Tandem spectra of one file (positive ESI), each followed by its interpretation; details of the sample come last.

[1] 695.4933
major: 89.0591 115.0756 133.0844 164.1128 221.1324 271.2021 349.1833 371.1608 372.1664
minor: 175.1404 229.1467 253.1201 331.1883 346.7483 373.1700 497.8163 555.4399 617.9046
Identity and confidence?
Small ions: 115.0756 C6H11O2+, 89.0591 C4H9O2+. Observed at 5.7 min.

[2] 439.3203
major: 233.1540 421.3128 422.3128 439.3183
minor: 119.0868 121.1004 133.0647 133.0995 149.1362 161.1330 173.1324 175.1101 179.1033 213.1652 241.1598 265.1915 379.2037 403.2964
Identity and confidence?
Composition C29H43O3+; not identified further. Observed at 5.7 min.

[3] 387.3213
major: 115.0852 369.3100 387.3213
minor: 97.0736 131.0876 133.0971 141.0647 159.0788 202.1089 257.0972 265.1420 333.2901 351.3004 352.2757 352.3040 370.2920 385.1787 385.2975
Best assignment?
C21H43N2O4+; most likely C21H42N2O4 as [M+H]+. No structure assigned. Observed at 5.7 min.

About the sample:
Organism: Homo sapiens
MS platform: maXis impact HD
Preparation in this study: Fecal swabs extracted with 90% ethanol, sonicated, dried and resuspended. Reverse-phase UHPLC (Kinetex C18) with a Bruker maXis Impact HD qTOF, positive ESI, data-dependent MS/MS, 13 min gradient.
Extract: 90% ethanol-water
Material: stool (fecal swab)
Method: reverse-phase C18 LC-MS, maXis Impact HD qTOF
Dataset: American Gut Phase 1 - Metabolomics
